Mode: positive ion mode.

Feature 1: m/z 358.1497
89.0599 26 C4H9O2+
103.0755 32 C5H11O2+
133.0860 19 C6H13O3+
147.1020 14 C7H15O3+
161.0963 12 C11H13O+ loss of C5H11NO7
173.0961 14 C12H13O+ loss of C4H11NO7
175.0756 12 C11H11O2+ loss of C5H13NO6
187.1121 14 C13H15O+ loss of C3H9NO7
189.0912 15 C12H13O2+ loss of C4H11NO6
203.1068 17 C13H15O2+ loss of C3H9NO6
215.1073 15 C14H15O2+ loss of C2H9NO6
217.0865 23 C13H13O3+ loss of C3H11NO5
217.1218 13 C14H17O2+ loss of C2H7NO6
219.1017 12 C13H15O3+ loss of C3H9NO5
231.1019 32 C14H15O3+ loss of C2H9NO5
231.1370 12
233.1175 16 C14H17O3+ loss of C2H7NO5
235.0967 15 C13H15O4+ loss of C3H9NO4
245.0811 14 C14H13O4+ loss of C2H11NO4
249.1123 28 C14H17O4+ loss of C2H7NO4
259.0976 31 C15H15O4+ loss of CH9NO4
259.1339 23
261.1134 12 C15H17O4+ loss of CH7NO4
263.0927 17
277.1082 60 C15H17O5+ loss of CH7NO3
277.1443 24
281.1034 13
287.0928 16
287.1288 18
295.1179 48 C15H19O6+ loss of CH5NO2
305.1032 61 C16H17O6+ loss of 2 H2O + NH3
305.1394 42
323.1139 100
323.1504 44
341.1249 63
341.1606 18
Result: C16H24NO8+; most likely C16H20O8 as [M+NH4]+. No structure assigned. Estimated probability 0.99. RT 224 s.

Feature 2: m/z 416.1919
89.0598 28 C4H9O2+
99.0442 61 C5H7O2+
201.0913 21 C13H13O2+
202.1075 31 C9H16NO4+
216.1234 48 C10H18NO4+
229.1223 22
231.1014 19
243.1023 25
245.1174 21
257.1173 19 C16H17O3+ loss of C3H13NO6
261.1126 22
271.0970 24 C16H15O4+ loss of C3H15NO5
271.1329 22 C17H19O3+ loss of C2H11NO6
275.0919 28
275.1279 20 C16H19O4+ loss of C3H11NO5
289.1074 40 C16H17O5+ loss of C3H13NO4
289.1433 20 C17H21O4+ loss of C2H9NO5
299.0919 21 C17H15O5+ loss of C2H15NO4
299.1280 30 C18H19O4+ loss of CH11NO5
303.0869 21 C16H15O6+ loss of C3H15NO3
303.1232 22 C17H19O5+ loss of C2H11NO4
307.1177 24 C16H19O6+ loss of C3H11NO3
317.1020 51 C17H17O6+ loss of C2H13NO3
317.1389 50 C18H21O5+ loss of CH9NO4
321.0969 23 C16H17O7+ loss of C3H13NO2
321.1340 19 C17H21O6+ loss of C2H9NO3
335.1126 76 C17H19O7+ loss of C2H11NO2
335.1498 38 C18H23O6+ loss of CH7NO3
345.0964 30
345.1340 42 C19H21O6+ loss of H9NO3
353.1234 46 C17H21O8+ loss of C2H9NO
363.1069 75
363.1449 72 C19H23O7+ loss of 2 H2O + NH3
381.1180 100
381.1560 54
399.1228 36
Result: Ion formula C19H30NO9+; adduct and structure open. Estimated probability 0.99. RT 224 s.

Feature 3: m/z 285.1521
81.0702 2 C6H9+
85.0650 2 C5H9O+
91.0543 5 C7H7+ loss of C8H18O3S
93.0700 4 C7H9+ loss of C8H16O3S
95.0492 2 C6H7O+ loss of C9H18O2S
95.0855 2 C7H11+ loss of C8H14O3S
97.0649 4 C6H9O+ loss of C9H16O2S
105.0700 2 C8H9+ loss of C7H16O3S
107.0858 2 C8H11+ loss of C7H14O3S
109.0650 2 C7H9O+ loss of C8H16O2S
111.0806 2 C7H11O+ loss of C8H14O2S
113.0598 2 C6H9O2+ loss of C9H16OS
117.0699 2 C9H9+ loss of C6H16O3S
119.0857 15 C9H11+ loss of C6H14O3S
131.0856 3 C10H11+ loss of C5H14O3S
133.1013 3 C10H13+ loss of C5H12O3S
135.1169 2 C10H15+ loss of C5H10O3S
149.0963 3 C10H13O+ loss of C5H12O2S
152.0653 3 C9H12S+•
159.1170 4 C12H15+ loss of C3H10O3S
161.0959 2 C11H13O+ loss of C4H12O2S
175.0756 2
177.1277 3 C12H17O+ loss of C3H8O2S
179.0709 2 C10H11O3+ loss of C5H14S
180.1020 2
193.0859 2 C11H13O3+ loss of C4H12S
195.1378 4 C12H19O2+ loss of C3H6OS
203.1069 2 C13H15O2+ loss of C2H10OS
207.0648 2
221.1171 2 C13H17O3+ loss of C2H8S
225.1312 12 C13H21OS+ loss of C2H4O2
249.1120 4
250.1091 2
267.1214 2
268.1168 4
285.1523 100 C15H25O3S+ (precursor)
Result: Tentative composition C15H25O3S+. Estimated probability 0.85. RT 224 s.

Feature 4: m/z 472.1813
99.0442 18 C5H7O2+
111.0442 21 C6H7O2+
189.0910 18 C12H13O2+
201.0916 20 C13H13O2+
229.0860 18 C14H13O3+
241.1231 19 C16H17O2+
255.1018 18 C16H15O3+
257.1174 22 C16H17O3+
271.0970 26
285.1126 33
299.1281 23 C18H19O4+ loss of C3H11NO7
303.1231 22 C17H19O5+ loss of C4H11NO6
313.1071 28 C18H17O5+ loss of C3H13NO6
327.1226 38 C19H19O5+ loss of C2H11NO6
329.1387 21 C19H21O5+ loss of C2H9NO6
331.1185 29 C18H19O6+ loss of C3H11NO5
345.0967 19 C18H17O7+ loss of C3H13NO4
345.1341 41 C19H21O6+ loss of C2H9NO5
355.1175 39 C20H19O6+ loss of CH11NO5
355.1550 25
359.1117 30
363.1459 21
373.0895 20
373.1284 63 C20H21O7+ loss of CH9NO4
373.1724 25
377.1237 30 C19H21O8+ loss of C2H9NO3
391.1002 19
391.1403 81 C20H23O8+ loss of CH7NO3
395.1350 23 C19H23O9+ loss of C2H7NO2
401.1186 49
401.1618 26
409.1577 30 C16H27NO11+•
419.1316 82
419.1762 26
437.1465 100
455.1585 33
Result: Ion formula C21H30NO11+; adduct and structure open. Estimated probability 1.00. RT 225 s.

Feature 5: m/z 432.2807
87.0442 6 C4H7O2+
89.0599 100 C4H9O2+
131.0704 2
133.0861 68 C6H13O3+
177.1123 18 C8H17O4+
221.1387 3
273.1125 2
283.1759 2
287.1281 2
305.1024 2
315.1230 3
319.1180 2
333.0967 2
333.1341 4
351.1074 4
351.1450 3
361.1289 4
369.1140 2
371.2278 2
379.1015 4
379.1396 5
397.1122 4
397.1559 4
415.2541 19 C18H39O10+ loss of NH3
Result: Likely Nonaethylene glycol, OCCOCCOCCOCCOCCOCCOCCOCCOCCO (C18H38O10, [M+NH4]+). Class: Organooxygen compounds. Estimated probability 0.85. RT 225 s.
Chance of each structure for C18H38O10 [M+NH4]+: Nonaethylene glycol, OCCOCCOCCOCCOCCOCCOCCOCCOCCO, p=0.85 | none of these, p=0.15

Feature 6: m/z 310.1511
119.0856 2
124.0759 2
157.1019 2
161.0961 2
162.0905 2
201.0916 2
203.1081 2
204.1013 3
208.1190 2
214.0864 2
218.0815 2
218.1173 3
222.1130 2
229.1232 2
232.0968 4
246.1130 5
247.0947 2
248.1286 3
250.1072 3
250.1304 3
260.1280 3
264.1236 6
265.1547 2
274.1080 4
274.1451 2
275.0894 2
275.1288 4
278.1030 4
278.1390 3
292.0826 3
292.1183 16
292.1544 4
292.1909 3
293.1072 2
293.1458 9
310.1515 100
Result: Losses from the precursor: C2H4O2 to 250.1304. Fragments with one fitting formula: 124.0759 C7H10NO+, 119.0856 C9H11+. No confident formula. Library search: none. RT 226 s.

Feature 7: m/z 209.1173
79.0545 15 C6H7+ loss of C6H10O3
81.0701 3
83.0493 4
91.0543 9 C7H7+ loss of C5H10O3
93.0700 19 C7H9+ loss of C5H8O3
95.0492 3
97.0650 3
105.0700 15 C8H9+ loss of C4H8O3
107.0493 8 C7H7O+ loss of C5H10O2
107.0856 30 C8H11+ loss of C4H6O3
109.0649 3
117.0699 5 C9H9+ loss of C3H8O3
119.0856 6 C9H11+ loss of C3H6O3
121.0649 27 C8H9O+ loss of C4H8O2
121.1013 22 C9H13+ loss of C3H4O3
125.0599 4 C7H9O2+ loss of C5H8O
131.0856 100 C10H11+ loss of C2H6O3
135.0805 5 C9H11O+ loss of C3H6O2
135.1169 4
139.0754 3
141.0547 3
145.1013 37 C11H13+ loss of CH2O2 + H2O
147.0804 4
147.1171 3
149.0602 5 C9H9O2+ loss of C3H8O
149.0963 70 C10H13O+ loss of C2H4O2
153.0547 9 C8H9O3+ loss of C4H8
163.0757 4
163.1119 26 C11H15O+ loss of CH2O2
164.1073 3
165.0910 3
167.0703 3
167.1066 4
173.0962 4 C12H13O+ loss of 2 H2O
191.1066 31 C12H15O2+ loss of H2O
209.1148 36
Result: [M+H-H2O]+ of C12H18O4; a weak lead is 12-hydroxyjasmonic acid, O=C(O)CC1CCC(=O)C1CC=CCCO or something close to it. Estimated probability 0.65. RT 231 s.
Chance of each structure for C12H18O4 [M+H-H2O]+: 12-hydroxyjasmonic acid, O=C(O)CC1CCC(=O)C1CC=CCCO, p=0.11 | 4'-hydroxyjasmonic acid, CC(O)C=CCC1C(=O)CCC1CC(=O)O, p=0.06 | none of these, p=0.83

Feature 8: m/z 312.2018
83.0494 10 C5H7O+
85.0286 9 C4H5O2+
87.0442 100 C4H7O2+
89.0599 7 C4H9O2+
99.0442 4 C5H7O2+
111.0442 13 C6H7O2+
117.0546 3
119.0856 3
129.0548 7 C6H9O3+ loss of C7H21NO4
131.0706 8 C6H11O3+ loss of C7H19NO4
135.0808 3
143.0704 13 C7H11O3+ loss of C6H19NO4
157.0863 3
161.0811 7 C7H13O4+ loss of C6H17NO3
171.0653 4
175.0968 25
203.0912 15
231.1037 3
231.1382 6
234.1129 3
248.0923 4
248.1284 3
249.1119 4
259.0976 3
259.1336 9
263.1494 7 C12H23O6+ loss of CH7NO
266.1365 3
276.1248 4
277.1082 8
277.1443 8
280.1749 5 C12H26NO6+ loss of CH4O
294.0983 8
294.1345 9
295.1205 10
295.1556 14
312.1977 15
Result: C13H30NO7+; most likely C13H26O7 as [M+NH4]+. No structure assigned. Estimated probability 0.89. RT 234 s.

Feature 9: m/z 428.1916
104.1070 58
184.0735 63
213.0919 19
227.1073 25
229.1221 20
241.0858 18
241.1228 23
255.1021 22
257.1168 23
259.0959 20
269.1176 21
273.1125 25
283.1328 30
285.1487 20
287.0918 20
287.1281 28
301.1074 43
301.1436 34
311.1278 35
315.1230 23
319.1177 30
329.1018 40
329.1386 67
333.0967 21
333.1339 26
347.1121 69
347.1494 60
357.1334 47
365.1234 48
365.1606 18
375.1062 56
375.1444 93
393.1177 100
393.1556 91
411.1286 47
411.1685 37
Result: Losses from the precursor: H2O + NH3 to 393.1556. Fragments with one fitting formula: 104.1070 C5H14NO+. No confident formula. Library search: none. RT 237 s.

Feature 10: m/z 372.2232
87.0442 6 C4H7O2+
89.0598 35 C4H9O2+
117.0547 100 C5H9O3+
133.0861 28 C6H13O3+
161.0814 10 C7H13O4+
173.0961 3
177.1127 6 C8H17O4+ loss of C7H17NO5
189.0910 3
203.1070 5 C13H15O2+ loss of C2H19NO7
217.0866 3
217.1224 3
227.1069 4
229.1228 4
231.1017 6
245.1176 8
249.1125 3
259.0984 4
263.1280 4
273.1142 9
273.1500 3
277.1093 5
291.0891 4
291.1249 15
295.1205 3
301.1096 6
301.1460 4
309.0993 4
309.1359 9
319.1202 17
319.1562 6
337.0930 5
337.1311 24
337.1666 6
355.1420 11
355.1986 10
372.2204 15 C15H34NO9+ (precursor)
Result: [M+NH4]+ of C15H30O9; a weak lead is COC(=O)COCCOCCOCCOCCOCCOCCO or something close to it. Class: Carboxylic acids and derivatives. Estimated probability 0.52. RT 239 s.
Chance of each structure for C15H30O9 [M+NH4]+: COC(=O)COCCOCCOCCOCCOCCOCCO, p=0.17 | O=C(O)CCOCCOCCOCCOCCOCCOCCO, p=0.04 | none of these, p=0.79

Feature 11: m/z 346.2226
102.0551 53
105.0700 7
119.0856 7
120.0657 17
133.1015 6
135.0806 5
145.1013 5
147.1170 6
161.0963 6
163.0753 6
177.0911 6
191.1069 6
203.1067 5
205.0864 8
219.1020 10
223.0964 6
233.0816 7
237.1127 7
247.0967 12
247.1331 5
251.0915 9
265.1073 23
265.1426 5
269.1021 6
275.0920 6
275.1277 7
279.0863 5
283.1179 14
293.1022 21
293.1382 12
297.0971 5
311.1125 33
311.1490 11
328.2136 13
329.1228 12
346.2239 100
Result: C17H32NO6+; most likely C17H31NO6 as [M+H]+. No structure assigned. RT 242 s.

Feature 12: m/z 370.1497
89.0599 20 C4H9O2+
99.0441 15 C5H7O2+
111.0442 27 C6H7O2+
115.0755 28 C6H11O2+
143.0705 33 C7H11O3+
157.1011 17 C12H13+
171.1171 15 C13H15+ loss of C4H9NO8
201.0913 15 C13H13O2+ loss of C4H11NO6
203.1068 18 C13H15O2+ loss of C4H9NO6
215.1072 25 C14H15O2+ loss of C3H9NO6
217.1224 17 C14H17O2+ loss of C3H7NO6
229.0872 17
229.1226 21 C15H17O2+ loss of C2H7NO6
243.1019 30 C15H15O3+ loss of C2H9NO5
243.1381 25 C16H19O2+ loss of CH5NO6
245.1175 20 C15H17O3+ loss of C2H7NO5
247.0961 18 C14H15O4+ loss of C3H9NO4
257.1176 17 C16H17O3+ loss of CH7NO5
261.1125 27 C15H17O4+ loss of C2H7NO4
271.0970 19 C16H15O4+ loss of CH9NO4
271.1330 36
275.0922 17 C15H15O5+ loss of C2H9NO3
275.1285 17 C16H19O4+ loss of CH5NO4
289.1075 54 C16H17O5+ loss of CH7NO3
289.1438 52
299.1280 24
307.1179 47 C16H19O6+ loss of CH5NO2
307.1544 21
317.1021 44 C17H17O6+ loss of 2 H2O + NH3
317.1388 73
335.1127 96 C17H19O7+ loss of H2O + NH3
335.1496 100
352.1388 22 C17H22NO7+ loss of H2O
353.1238 78 C17H21O8+ loss of NH3
353.1608 55
370.1490 18 C17H24NO8+ (precursor)
Result: Ion formula C17H24NO8+; adduct and structure open. Estimated probability 0.99. RT 246 s.

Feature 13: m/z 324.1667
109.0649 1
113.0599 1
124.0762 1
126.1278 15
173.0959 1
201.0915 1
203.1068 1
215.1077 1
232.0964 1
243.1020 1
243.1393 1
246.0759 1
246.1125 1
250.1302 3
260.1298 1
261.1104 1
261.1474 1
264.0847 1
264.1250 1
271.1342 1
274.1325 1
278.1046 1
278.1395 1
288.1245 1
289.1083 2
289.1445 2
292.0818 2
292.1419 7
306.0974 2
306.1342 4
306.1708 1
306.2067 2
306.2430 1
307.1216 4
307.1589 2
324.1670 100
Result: Fragments with one fitting formula: 173.0959 C12H13O+, 126.1278 C8H16N+, 124.0762 C7H10NO+, 113.0599 C6H9O2+, 109.0649 C7H9O+. No confident formula. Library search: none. RT 249 s.

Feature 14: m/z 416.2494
85.0285 6 C4H5O2+
87.0443 7 C4H7O2+
89.0598 50 C4H9O2+
117.0547 100 C5H9O3+
133.0860 32 C6H13O3+
161.0817 10 C7H13O4+
177.1123 9 C8H17O4+
215.1073 7 C14H15O2+
231.1013 6
245.1178 6
247.0965 6
257.1172 7
261.1123 8
271.1365 7
275.0953 7
275.1317 7
289.1114 10
289.1476 8
299.1322 8
303.1275 8
307.1223 8
317.1061 9
317.1434 17
321.1017 8
321.1386 7
335.1175 17
335.1545 15
345.1387 13
353.1288 13
353.1653 8
363.1117 15
363.1505 23
381.1230 20
381.1616 23
399.1725 8
416.2487 17 C17H38NO10+ (precursor)
Result: [M+NH4]+ of C17H34O10; a weak lead is COC(=O)COCCOCCOCCOCCOCCOCCOCCO or something close to it. Class: Carboxylic acids and derivatives. Estimated probability 0.52. RT 254 s.
Chance of each structure for C17H34O10 [M+NH4]+: COC(=O)COCCOCCOCCOCCOCCOCCOCCO, p=0.38 | none of these, p=0.62

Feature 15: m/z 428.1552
99.0441 16 C5H7O2+
101.0598 18 C5H9O2+
215.1072 18 C14H15O2+
227.1072 20 C15H15O2+
241.1229 21 C16H17O2+ loss of C3H9NO8
243.1016 17 C15H15O3+ loss of C4H11NO7
255.1019 18 C16H15O3+ loss of C3H11NO7
257.1173 19 C16H17O3+ loss of C3H9NO7
259.1332 16 C16H19O3+ loss of C3H7NO7
269.1175 22 C17H17O3+ loss of C2H9NO7
273.1123 19 C16H17O4+ loss of C3H9NO6
283.1329 25 C18H19O3+ loss of CH7NO7
287.0913 16 C16H15O5+ loss of C3H11NO5
287.1277 28 C17H19O4+ loss of C2H7NO6
301.1071 25 C17H17O5+ loss of C2H9NO5
301.1439 36 C18H21O4+ loss of CH5NO6
305.1020 16 C16H17O6+ loss of C3H9NO4
305.1385 15 C17H21O5+ loss of C2H5NO5
311.1276 29
315.1229 26 C18H19O5+ loss of CH7NO5
319.1178 27 C17H19O6+ loss of C2H7NO4
329.1014 24 C18H17O6+ loss of CH9NO4
329.1386 64
333.1335 22 C18H21O6+ loss of CH5NO4
347.1121 42 C18H19O7+ loss of CH7NO3
347.1493 65
351.1446 18 C18H23O7+ loss of CH3NO3
357.1335 44
365.1228 36 C18H21O8+ loss of CH5NO2
365.1606 31
375.1060 40
375.1443 84
393.1165 61
393.1553 100
411.1266 33
411.1749 37
Result: C19H26NO10+; most likely C19H22O10 as [M+NH4]+. No structure assigned. Estimated probability 0.91. RT 257 s.

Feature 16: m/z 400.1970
99.0442 25 C5H7O2+
187.1116 16 C13H15O+
213.0913 15 C14H13O2+ loss of C5H17NO6
215.1073 20 C14H15O2+ loss of C5H15NO6
227.1072 22
229.1222 23
231.1021 21
241.1229 18 C16H17O2+ loss of C3H13NO6
245.1175 21
255.1018 17 C16H15O3+ loss of C3H15NO5
255.1382 20 C17H19O2+ loss of C2H11NO6
257.1174 18 C16H17O3+ loss of C3H13NO5
259.0970 18
259.1329 19 C16H19O3+ loss of C3H11NO5
273.1124 36 C16H17O4+ loss of C3H13NO4
273.1484 21 C17H21O3+ loss of C2H9NO5
277.1074 17
283.1330 18 C18H19O3+ loss of CH11NO5
287.0915 17 C16H15O5+ loss of C3H15NO3
287.1279 22 C17H19O4+ loss of C2H11NO4
291.1230 24 C16H19O5+ loss of C3H11NO3
301.1072 36 C17H17O5+ loss of C2H13NO3
301.1437 44 C18H21O4+ loss of CH9NO4
305.1024 23 C16H17O6+ loss of C3H13NO2
305.1388 19 C17H21O5+ loss of C2H9NO3
319.1176 62 C17H19O6+ loss of C2H11NO2
319.1543 43 C18H23O5+ loss of CH7NO3
329.1014 20
329.1387 35 C19H21O5+ loss of H9NO3
337.1285 47 C17H21O7+ loss of C2H9NO
347.1122 61
347.1496 59 C19H23O6+ loss of 2 H2O + NH3
365.1229 100
365.1609 63 C19H25O7+ loss of H2O + NH3
383.1336 58
383.1723 30
Result: C19H30NO8+; most likely C19H26O8 as [M+NH4]+. No structure assigned. Estimated probability 0.95. RT 259 s.

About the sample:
Source given for the study: Ocean Environmental Samples
MS platform: Q Exactive
Setting: ocean, CCE P2107 cruise
Method: Q Exactive
Data set: 220420 CCEP2107JA EnvMetabOrbi
